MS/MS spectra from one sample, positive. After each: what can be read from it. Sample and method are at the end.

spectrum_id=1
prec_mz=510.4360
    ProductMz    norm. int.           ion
     133.0862             7
     177.1102             4
     184.0695            14
     256.2993             8    C17H38N+
     283.1728             6
     449.2307             9
     492.3223             4
     492.3512            10
     493.4089            59 C27H57O7+ (loss of NH3)
     510.4332           100 C27H60NO7+ precursor
Result: Ion C27H60NO7+, likely [M+NH4]+ of C27H56O7; structure open. A better scan would help confirm this. It comes off at 3.0 min.
Possible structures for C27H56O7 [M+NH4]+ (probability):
0.39 CCCCCCCCCCCCCCCOCCOCCOCCOCCOCCOCCO
0.61 not listed

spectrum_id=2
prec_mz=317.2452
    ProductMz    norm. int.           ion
     121.0277            13     C7H5O2+
     135.0816             4
     149.0595            35     C9H9O2+
     163.1084             4
     191.1062            13   C12H15O2+
     226.1752             5
     256.9658            17
     268.2227             5
     299.2386             4 C21H31O+ (loss of H2O)
     317.2466           100 C21H33O2+ precursor
Result: Tentative composition C21H33O2+. A better scan would help confirm this. It comes off at 3.1 min.

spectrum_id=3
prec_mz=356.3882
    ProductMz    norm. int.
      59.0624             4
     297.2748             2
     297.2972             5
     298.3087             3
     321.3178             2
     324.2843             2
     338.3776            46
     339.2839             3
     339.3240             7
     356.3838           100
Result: Precursor loses H2O to 338.3776. Candidate ion formulas, none certain: C23H50NO+ (28% of fragment height). The first would be C23H49NO as [M+H]+. Under C23H50NO+: assigned ions: 338.3776 C23H48N+, 298.3087 C19H40NO+. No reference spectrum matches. It comes off at 2.8 min.

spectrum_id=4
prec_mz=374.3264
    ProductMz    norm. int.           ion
      81.0720             4
      95.0861             6      C7H11+
     121.0999             9
     135.1189            12
     149.1339             6
     247.2395            23
     265.2533            61    C18H33O+
     283.2600            14
     339.2891           100 C21H39O3+ (loss of H2O + NH3)
     357.2993            95 C21H41O4+ (loss of NH3)
Result: Probably MG 18:1, C21H40O4, as [M+NH4]+. It comes off at 2.8 min.

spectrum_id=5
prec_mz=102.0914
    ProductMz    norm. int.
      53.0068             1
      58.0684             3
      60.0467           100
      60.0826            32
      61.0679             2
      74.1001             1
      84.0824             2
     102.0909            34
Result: Tentative composition C5H12NO+. It comes off at 2.9 min.

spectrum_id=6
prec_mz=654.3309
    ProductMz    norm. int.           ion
     337.0223             2
     393.0876             2
     469.1166             1
     525.1787             8 C25H35O8P2+
     581.2423            36 C29H43O8P2+ (loss of C4H11N)
     637.3047           100 C33H51O8P2+ (loss of NH3)
     654.3327            25 C33H54NO8P2+ precursor
Result: Tentatively CC(C)(C)c1ccc(OP2(=O)OCC3(CO2)COP(=O)(Oc2ccc(C(C)(C)C)cc2C(C)(C)C)OC3)c(C(C)(C)C)c1 (C33H50O8P2, [M+NH4]+). It comes off at 2.7 min.
Possible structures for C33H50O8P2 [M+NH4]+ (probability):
0.55 CC(C)(C)c1ccc(OP2(=O)OCC3(CO2)COP(=O)(Oc2ccc(C(C)(C)C)cc2C(C)(C)C)OC3)c(C(C)(C)C)c1
0.45 not listed

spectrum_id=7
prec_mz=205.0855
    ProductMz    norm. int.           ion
      65.0388             3
      93.0306             2
     121.0310             8
     144.9996             1
     145.0141             2
     145.0523             1
     149.0233           100 C8H5O3+ from *C(=O)c1ccccc1C(=O)O
     188.1040             1
     188.1317             3
     205.0852            16 C12H13O3+ precursor
Result: Likely Monobutyl phthalate, CCCCOC(=O)c1ccccc1C(=O)O (C12H14O4, [M+H-H2O]+). Class: Benzene and substituted derivatives. It comes off at 2.7 min.
Possible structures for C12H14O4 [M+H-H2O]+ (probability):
0.81 Monobutyl phthalate, CCCCOC(=O)c1ccccc1C(=O)O
0.19 not listed

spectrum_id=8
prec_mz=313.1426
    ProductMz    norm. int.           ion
      85.1051             5
      91.0558            58
     149.0224           100     C8H5O3+
     205.0870            28   C12H13O3+
     212.1361             4
     263.2393             4
     268.2678             9
     271.1411             4
     296.2723             4
     313.1460            50 C19H21O4+ precursor
Result: Likely Benzyl butyl phthalate, CCCCOC(=O)c1ccccc1C(=O)OCc1ccccc1 or a close isomer (C19H20O4, [M+H]+). A better scan would help confirm this. It comes off at 2.7 min.
Possible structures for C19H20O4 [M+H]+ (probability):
0.80 Benzyl butyl phthalate, CCCCOC(=O)c1ccccc1C(=O)OCc1ccccc1
0.20 not listed

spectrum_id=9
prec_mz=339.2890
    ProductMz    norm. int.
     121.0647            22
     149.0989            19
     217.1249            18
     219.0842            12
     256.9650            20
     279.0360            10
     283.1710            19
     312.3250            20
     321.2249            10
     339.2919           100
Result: Tentative composition C21H39O3+. Possibly formed in the source. It comes off at 2.7 min.

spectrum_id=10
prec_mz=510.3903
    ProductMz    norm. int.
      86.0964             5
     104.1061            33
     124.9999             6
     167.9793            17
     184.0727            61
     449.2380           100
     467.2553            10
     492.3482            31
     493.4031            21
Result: Ion formula C26H57NO6P+; adduct and structure open. It comes off at 2.8 min.

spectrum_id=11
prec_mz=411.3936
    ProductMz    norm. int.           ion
      59.0612            48     C2H7N2+
     135.0781             2
     151.1480             5     C11H19+
     310.2000             5
     310.2235             7
     375.3726             6 C25H47N2+ (loss of 2 H2O)
     393.3607            13
     393.3887             6
     394.3425             4
     411.3948           100 C25H51N2O2+ precursor
Result: Tentative composition C25H51N2O2+. Another ion of the same compound would help confirm this. It comes off at 2.8 min.

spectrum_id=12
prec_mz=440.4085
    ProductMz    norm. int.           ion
      88.1117             2     C5H14N+
     180.9814             2
     191.1786             1     C14H23+
     256.2970             3
     378.4120             4 C26H52N+ (loss of CH2O3)
     387.3620             4 C27H47O+ (loss of 2 H2O + NH3)
     405.3733            15 C27H49O2+ (loss of H2O + NH3)
     422.4037            27
     423.3835            25 C27H51O3+ (loss of NH3)
     440.4094           100 C27H54NO3+ precursor
Result: Ion formula C27H54NO3+; adduct and structure open. It comes off at 3.0 min.

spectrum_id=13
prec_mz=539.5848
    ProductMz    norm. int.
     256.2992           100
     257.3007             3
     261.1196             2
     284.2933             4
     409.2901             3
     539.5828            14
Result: Candidate ion formulas, none certain: C35H75N2O+ (72% of fragment height). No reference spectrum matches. It comes off at 3.1 min.

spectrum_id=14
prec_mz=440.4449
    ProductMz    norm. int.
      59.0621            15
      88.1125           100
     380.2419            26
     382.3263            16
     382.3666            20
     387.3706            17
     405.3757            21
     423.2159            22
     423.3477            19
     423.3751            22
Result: Small ions: 88.1125 C5H14N+. Candidate ion formulas, none certain: C28H58NO2+ (22% of fragment height). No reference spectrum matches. It comes off at 2.7 min.

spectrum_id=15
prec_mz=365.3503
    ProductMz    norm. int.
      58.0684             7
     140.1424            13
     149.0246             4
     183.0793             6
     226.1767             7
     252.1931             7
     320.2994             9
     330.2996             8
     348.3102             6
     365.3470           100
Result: Small ions: 140.1424 C9H18N+. Formula: undetermined. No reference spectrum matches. It comes off at 3.1 min.

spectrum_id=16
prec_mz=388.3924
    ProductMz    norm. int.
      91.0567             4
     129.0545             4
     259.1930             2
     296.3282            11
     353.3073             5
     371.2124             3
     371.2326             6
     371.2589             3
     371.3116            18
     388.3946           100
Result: Ion formula C27H50N+; adduct and structure open. It comes off at 3.1 min.

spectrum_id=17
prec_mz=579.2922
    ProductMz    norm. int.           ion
      89.0615             3
     133.0843             1
     177.1079             3
     221.1351             2
     300.1888             2
     301.1410           100 C16H22NaO4+
     309.2027             1
     519.2375             1
     570.9097            13
     579.3000            28
Result: Ion formula C32H44NaO8+; adduct and structure open. A better scan would help confirm this. It comes off at 2.8 min.

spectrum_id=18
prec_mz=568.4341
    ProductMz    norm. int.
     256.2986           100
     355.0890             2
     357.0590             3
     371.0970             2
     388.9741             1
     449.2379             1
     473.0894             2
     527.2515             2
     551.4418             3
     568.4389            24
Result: Candidate ion formulas, none certain: C36H58NO4+ (41% of fragment height). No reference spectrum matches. It comes off at 3.0 min.

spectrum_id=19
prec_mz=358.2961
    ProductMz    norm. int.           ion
      87.0444             8     C4H7O2+
     212.2385             3    C14H30N+
     256.9663             4
     269.9997             2
     272.2600             2 C16H34NO2+ (loss of C4H6O2)
     298.2745            15 C18H36NO2+ (loss of C2H4O2)
     340.3564             2
     341.0927            15
     341.3061             1
     358.2940           100 C20H40NO4+ precursor
Result: Ion formula C20H40NO4+; adduct and structure open. It comes off at 2.9 min.

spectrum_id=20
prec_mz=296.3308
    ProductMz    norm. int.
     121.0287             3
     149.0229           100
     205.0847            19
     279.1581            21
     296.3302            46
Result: Tentative composition C20H42N+. Possibly formed in the source. Some main peaks are unassigned, so the spectrum may be mixed. It comes off at 3.1 min.

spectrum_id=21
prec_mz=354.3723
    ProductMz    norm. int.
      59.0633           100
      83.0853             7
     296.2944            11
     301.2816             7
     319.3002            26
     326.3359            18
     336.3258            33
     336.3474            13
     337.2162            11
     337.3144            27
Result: Small ions: 83.0853 C6H11+. Formula: undetermined. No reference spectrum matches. It comes off at 2.7 min.

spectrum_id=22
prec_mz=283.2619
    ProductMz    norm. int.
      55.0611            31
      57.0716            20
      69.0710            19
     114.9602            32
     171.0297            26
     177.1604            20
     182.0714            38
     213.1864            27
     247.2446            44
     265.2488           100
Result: Tentative composition C18H35O2+. It comes off at 3.0 min.

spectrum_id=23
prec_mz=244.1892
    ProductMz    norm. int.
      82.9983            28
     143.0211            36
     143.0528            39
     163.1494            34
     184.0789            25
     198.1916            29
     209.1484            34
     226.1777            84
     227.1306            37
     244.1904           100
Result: Tentative composition C13H26NO3+. It comes off at 3.1 min.

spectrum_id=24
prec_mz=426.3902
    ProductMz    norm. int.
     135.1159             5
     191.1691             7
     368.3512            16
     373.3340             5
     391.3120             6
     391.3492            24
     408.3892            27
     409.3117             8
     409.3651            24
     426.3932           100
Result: Precursor loses NH3 to 409.3651. Formula: undetermined. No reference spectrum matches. It comes off at 2.8 min.

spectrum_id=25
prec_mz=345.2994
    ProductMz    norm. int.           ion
      57.0711             5
      71.0874             4
      81.0705             3
      85.1026             4
      95.0854             5      C7H11+
     253.2533            24 C17H33O+ (loss of C3H8O3)
     271.2604             7
     327.2897           100 C20H39O3+ (loss of H2O)
     328.0818            10
     345.3005            38 C20H41O4+ precursor
Result: Tentatively the lipid MG 17:0 (C20H40O4, [M+H]+). A better scan would help confirm this. It comes off at 3.1 min.

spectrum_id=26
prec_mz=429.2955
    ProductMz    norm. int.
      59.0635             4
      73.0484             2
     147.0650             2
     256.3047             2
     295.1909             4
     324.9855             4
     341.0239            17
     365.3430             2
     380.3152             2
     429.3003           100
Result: Tentative composition C25H42NaO4+. Another ion of the same compound would help confirm this. It comes off at 2.9 min.

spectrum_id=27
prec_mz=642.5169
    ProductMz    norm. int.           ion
     133.0843             2
     177.1087             1
     256.2970             1
     299.2918             1
     343.3240             2   C24H41N+•
     415.2529             1  C18H39O10+
     522.3763             5
     560.3708             2
     625.4878            15 C33H69O10+ (loss of NH3)
     642.5120           100 C33H72NO10+ precursor
Result: [M+NH4]+ of C33H68O10; a weak lead is CCCCCCCCCCCCCCCOCCOCCOCCOCCOCCOCCOCCOCCOCCO or something close to it. Class: Organooxygen compounds. A better scan would help confirm this. It comes off at 2.8 min.
Possible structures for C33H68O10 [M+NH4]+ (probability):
0.55 CCCCCCCCCCCCCCCOCCOCCOCCOCCOCCOCCOCCOCCOCCO
0.45 not listed

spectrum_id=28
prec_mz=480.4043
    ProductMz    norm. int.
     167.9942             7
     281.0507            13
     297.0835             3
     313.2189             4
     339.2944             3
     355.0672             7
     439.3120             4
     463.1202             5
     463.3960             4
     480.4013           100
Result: Formula: undetermined. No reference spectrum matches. It comes off at 2.7 min.

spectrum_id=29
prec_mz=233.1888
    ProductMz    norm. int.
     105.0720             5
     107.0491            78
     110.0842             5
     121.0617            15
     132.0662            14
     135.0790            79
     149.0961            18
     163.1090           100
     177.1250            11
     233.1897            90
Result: Ion formula C16H25O+; adduct and structure open. A better scan would help confirm this. It comes off at 2.8 min.

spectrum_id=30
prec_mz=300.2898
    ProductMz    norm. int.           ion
     149.1291             9
     247.2414            22 C18H31+ (loss of 2 H2O + NH3)
     254.2834            96 C17H36N+ (loss of CH2O2)
     265.2160            11
     265.2520            48 C18H33O+ (loss of H2O + NH3)
     282.2813            34
     282.3159            72
     283.1760            27
     283.2645           100 C18H35O2+ (loss of NH3)
     300.2891            82 C18H38NO2+ precursor
Result: Ion formula C18H38NO2+; adduct and structure open. A better scan would help confirm this. It comes off at 3.1 min.

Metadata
Organism or sample type: Mus musculus
Strain: C57BL/6
Time: 24 weeks of age
Material: dorsal root ganglia
Treatment: high-fat diet
Project: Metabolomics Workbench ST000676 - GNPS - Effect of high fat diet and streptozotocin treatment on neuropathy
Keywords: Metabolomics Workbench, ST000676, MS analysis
